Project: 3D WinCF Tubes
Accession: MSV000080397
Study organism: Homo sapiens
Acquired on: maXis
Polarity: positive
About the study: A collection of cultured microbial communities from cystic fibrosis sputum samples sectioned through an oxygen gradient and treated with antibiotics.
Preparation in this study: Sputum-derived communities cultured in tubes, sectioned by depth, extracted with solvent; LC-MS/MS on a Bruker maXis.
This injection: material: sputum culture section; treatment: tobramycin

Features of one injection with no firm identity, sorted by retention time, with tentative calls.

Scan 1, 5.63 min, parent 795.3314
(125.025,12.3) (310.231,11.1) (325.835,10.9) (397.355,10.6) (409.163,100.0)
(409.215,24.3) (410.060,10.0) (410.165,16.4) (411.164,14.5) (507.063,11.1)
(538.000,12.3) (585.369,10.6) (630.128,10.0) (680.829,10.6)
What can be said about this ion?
Best ion formula, uncertain: C44H52NaO12+. This ion alone may not settle the call.

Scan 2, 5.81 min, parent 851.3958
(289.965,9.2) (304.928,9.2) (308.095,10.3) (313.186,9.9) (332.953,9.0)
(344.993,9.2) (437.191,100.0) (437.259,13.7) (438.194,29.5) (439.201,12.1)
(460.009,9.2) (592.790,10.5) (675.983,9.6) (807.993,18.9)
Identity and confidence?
Best ion formula, uncertain: C48H60NaO12+. This scan alone may not settle the call.

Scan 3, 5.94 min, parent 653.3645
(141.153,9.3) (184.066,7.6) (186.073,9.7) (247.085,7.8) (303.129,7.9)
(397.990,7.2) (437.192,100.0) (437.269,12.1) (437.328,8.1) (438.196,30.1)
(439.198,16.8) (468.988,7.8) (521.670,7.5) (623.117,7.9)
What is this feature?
Main product ions: 439.198 C22H31O9+, 437.328 C26H45O5+, 437.269 C28H37O4+, 437.192 C24H30NaO6+. Best ion formula, uncertain: C36H54NaO9+. Likely class: Steroids and steroid derivatives.

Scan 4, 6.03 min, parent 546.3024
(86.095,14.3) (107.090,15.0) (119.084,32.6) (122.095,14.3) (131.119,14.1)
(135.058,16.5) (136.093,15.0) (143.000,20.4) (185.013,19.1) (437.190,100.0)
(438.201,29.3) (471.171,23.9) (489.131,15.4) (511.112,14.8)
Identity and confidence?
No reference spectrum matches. Formula: undetermined. Small ions: 86.095 C5H12N+.

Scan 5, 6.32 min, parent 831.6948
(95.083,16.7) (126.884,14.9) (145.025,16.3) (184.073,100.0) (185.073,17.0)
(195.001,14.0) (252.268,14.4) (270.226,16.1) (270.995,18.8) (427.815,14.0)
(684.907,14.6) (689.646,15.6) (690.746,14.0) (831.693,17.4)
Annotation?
Best ion formula, uncertain: C47H96N2O7P+. This scan alone may not settle the call.

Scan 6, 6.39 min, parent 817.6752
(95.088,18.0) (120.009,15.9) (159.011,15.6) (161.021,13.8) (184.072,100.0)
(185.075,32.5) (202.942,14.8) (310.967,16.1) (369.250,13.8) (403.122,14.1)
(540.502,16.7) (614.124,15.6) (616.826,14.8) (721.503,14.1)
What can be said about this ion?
Best ion formula, uncertain: C46H94N2O7P+. This scan alone may not settle the call.

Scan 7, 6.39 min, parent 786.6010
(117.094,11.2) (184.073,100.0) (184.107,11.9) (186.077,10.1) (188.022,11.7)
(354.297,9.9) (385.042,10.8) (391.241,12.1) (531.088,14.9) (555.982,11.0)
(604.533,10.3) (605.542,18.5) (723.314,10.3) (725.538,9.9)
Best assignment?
Best ion formula, uncertain: C44H85NO8P+. Likely class: Glycerophospholipids.

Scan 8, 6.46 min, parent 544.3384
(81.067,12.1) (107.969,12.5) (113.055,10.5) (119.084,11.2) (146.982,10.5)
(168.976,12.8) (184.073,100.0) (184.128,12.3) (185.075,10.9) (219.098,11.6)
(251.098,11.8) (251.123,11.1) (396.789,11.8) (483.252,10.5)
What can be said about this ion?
C28H51NO7P+; most likely C28H50NO7P as [M+H]+. No structure assigned.

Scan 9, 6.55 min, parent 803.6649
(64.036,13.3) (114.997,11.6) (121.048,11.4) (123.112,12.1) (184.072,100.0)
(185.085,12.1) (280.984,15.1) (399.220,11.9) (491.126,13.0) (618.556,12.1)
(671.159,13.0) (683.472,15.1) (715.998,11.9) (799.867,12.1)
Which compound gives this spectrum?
Tentatively the lipid SM 40:0;O4 (C45H93N2O8P, [M+H-H2O]+).

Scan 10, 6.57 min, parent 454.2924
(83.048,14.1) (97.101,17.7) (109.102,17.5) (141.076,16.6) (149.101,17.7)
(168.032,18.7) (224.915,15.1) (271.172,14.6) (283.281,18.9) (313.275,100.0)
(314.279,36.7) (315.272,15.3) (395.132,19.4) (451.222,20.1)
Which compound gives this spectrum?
Assigned ions: 313.275 C19H37O3+, 109.102 C8H13+, 97.101 C7H13+, 83.048 C5H7O+. Best ion formula, uncertain: C21H45NO7P+.

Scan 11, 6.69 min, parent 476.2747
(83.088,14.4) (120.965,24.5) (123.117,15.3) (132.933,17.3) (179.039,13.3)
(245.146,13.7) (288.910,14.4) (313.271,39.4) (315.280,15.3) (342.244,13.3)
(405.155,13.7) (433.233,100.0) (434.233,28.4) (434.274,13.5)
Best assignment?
Assigned ions: 433.233 C19H39NaO7P+, 313.271 C19H37O3+, 123.117 C9H15+. Probably LPE 16:0, C21H44NO7P, as [M+Na]+.

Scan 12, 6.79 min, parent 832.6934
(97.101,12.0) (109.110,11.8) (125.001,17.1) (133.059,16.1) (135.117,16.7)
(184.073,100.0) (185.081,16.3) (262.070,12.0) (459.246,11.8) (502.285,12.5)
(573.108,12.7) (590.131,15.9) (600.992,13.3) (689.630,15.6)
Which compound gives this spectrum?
Best ion formula, uncertain: C47H96N2O7P+. What was isolated is the M+1 isotope of that ion.

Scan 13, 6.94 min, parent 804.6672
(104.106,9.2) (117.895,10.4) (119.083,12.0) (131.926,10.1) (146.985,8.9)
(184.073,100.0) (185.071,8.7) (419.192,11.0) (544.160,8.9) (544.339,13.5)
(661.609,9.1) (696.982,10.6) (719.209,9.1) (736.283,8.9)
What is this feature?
Best ion formula, uncertain: C45H92N2O7P+.

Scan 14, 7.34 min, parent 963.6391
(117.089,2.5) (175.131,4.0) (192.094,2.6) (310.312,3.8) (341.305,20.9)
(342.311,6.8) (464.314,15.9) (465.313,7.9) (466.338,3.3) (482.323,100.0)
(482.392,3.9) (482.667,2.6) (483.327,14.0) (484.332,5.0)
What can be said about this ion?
Best ion formula, uncertain: C46H97N2O14P2+. This scan alone may not settle the call.

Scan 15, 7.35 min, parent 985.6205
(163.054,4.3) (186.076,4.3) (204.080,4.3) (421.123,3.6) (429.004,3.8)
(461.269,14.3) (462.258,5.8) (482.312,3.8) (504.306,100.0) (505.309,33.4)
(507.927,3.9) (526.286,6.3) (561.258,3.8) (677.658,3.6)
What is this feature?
Best ion formula, uncertain: C46H96N2NaO14P2+. This scan alone may not settle the call.

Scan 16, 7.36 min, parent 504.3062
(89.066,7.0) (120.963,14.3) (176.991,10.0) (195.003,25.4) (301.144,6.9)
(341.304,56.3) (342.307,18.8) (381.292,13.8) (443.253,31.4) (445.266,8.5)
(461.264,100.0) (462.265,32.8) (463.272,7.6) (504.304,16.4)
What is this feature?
Tentatively the lipid LPE 18:0 (C23H48NO7P, [M+Na]+).

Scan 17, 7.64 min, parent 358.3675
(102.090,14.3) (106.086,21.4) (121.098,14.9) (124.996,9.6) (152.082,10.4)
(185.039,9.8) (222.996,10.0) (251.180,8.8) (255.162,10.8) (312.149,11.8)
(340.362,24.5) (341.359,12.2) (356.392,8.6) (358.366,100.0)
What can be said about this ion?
Best ion formula, uncertain: C22H48NO2+. This scan alone may not settle the call.

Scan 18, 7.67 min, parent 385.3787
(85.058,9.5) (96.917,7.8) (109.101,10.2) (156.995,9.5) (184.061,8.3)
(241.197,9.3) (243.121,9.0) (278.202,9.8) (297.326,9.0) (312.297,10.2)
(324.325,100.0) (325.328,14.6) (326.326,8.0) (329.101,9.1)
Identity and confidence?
Best ion formula, uncertain: C23H49N2O2+. This scan alone may not settle the call.
Ranked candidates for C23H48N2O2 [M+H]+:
0.31 N,N-dimethyl-3-(octadecanoylamino)propan-1-amine oxide, CCCCCCCCCCCCCCCCCC(=O)NCCC[N+](C)(C)[O-]
0.69 other

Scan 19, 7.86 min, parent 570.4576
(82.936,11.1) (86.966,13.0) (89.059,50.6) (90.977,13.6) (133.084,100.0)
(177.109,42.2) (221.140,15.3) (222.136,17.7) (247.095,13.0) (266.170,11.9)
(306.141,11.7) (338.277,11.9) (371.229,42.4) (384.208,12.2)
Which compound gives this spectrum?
Fragments: 371.229 C16H35O9+, 133.084 C6H13O3+, 89.059 C4H9O2+. Best ion formula, uncertain: C29H64NO9+.
Ranked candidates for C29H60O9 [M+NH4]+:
0.19 CCCCCCCCCCCCCOCCOCCOCCOCCOCCOCCOCCOCCO
0.05 CC(C)CCCCCCCCCCOCCOCCOCCOCCOCCOCCOCCOCCO
0.76 other

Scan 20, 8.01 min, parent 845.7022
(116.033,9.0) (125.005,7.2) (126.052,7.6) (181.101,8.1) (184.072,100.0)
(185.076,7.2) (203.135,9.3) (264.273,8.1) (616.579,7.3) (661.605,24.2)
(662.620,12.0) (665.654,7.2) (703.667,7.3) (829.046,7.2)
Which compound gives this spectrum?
Tentatively the lipid PC O-40:2 (C48H94NO7P, [M+NH4]+). This scan alone may not settle the call.

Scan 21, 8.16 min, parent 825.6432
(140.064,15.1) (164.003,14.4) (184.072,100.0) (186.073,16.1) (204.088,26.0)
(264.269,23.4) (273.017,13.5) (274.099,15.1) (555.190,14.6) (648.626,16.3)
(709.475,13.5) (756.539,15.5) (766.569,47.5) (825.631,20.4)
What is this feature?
Best ion formula, uncertain: C47H90N2O7P+.

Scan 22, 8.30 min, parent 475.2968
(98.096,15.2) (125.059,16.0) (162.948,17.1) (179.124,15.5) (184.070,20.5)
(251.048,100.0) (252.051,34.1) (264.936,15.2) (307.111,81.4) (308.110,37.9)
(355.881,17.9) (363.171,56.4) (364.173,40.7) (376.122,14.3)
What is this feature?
Fragments: 363.171 C20H28O4P+, 307.111 C16H20O4P+. C28H44O4P+; most likely C28H43O4P as [M+H]+. No structure assigned. Much of the strong signal is not assigned to this ion.

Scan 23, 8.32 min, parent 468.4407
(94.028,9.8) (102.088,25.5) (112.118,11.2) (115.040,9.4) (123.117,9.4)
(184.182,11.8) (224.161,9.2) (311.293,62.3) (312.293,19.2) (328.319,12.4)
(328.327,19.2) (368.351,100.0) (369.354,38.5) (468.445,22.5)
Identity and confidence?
Peaks explained: 368.351 C23H46NO2+, 328.319 C20H42NO2+, 311.293 C20H39O2+, 94.028 C5H4NO+. Best ion formula, uncertain: C29H58NO3+.

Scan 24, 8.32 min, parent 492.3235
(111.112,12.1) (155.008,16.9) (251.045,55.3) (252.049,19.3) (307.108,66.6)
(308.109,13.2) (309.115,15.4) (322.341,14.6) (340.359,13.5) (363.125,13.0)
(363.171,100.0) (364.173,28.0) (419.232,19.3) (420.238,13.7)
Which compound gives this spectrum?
Main product ions: 419.232 C24H36O4P+, 363.171 C20H28O4P+, 307.108 C16H20O4P+, 251.045 C12H12O4P+. Best ion formula, uncertain: C28H47NO4P+.

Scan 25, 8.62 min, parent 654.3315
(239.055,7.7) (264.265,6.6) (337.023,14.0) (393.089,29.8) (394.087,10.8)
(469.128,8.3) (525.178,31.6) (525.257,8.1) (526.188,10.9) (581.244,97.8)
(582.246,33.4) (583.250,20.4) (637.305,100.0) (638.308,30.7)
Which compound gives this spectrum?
Best ion formula, uncertain: C33H54NO8P2+. The call may need more than this one scan.

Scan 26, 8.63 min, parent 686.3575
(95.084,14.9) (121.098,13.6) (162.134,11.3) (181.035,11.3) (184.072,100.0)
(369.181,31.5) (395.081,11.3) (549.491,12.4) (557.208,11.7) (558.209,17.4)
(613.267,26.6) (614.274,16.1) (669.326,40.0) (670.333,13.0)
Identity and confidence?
Best ion formula, uncertain: C34H58NO9P2+. This scan alone may not settle the call.

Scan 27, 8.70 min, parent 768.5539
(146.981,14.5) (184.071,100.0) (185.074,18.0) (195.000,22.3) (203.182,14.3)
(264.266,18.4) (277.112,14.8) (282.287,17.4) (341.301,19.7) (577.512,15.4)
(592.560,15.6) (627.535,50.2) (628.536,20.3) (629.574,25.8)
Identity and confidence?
Best ion formula, uncertain: C43H79NO8P+. Likely class: Glycerophospholipids.

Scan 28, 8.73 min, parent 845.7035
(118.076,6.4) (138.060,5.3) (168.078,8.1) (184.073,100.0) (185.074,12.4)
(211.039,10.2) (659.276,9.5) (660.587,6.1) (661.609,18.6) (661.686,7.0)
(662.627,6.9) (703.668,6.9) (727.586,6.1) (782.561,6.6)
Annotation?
Tentatively the lipid PC O-40:2 (C48H94NO7P, [M+NH4]+). This scan alone may not settle the call.

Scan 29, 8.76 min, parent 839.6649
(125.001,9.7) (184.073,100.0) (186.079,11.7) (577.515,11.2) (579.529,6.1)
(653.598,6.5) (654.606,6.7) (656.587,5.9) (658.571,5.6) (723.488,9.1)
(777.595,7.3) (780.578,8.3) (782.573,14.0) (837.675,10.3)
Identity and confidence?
Tentatively the lipid PC O-40:5 (C48H88NO7P, [M+NH4]+).
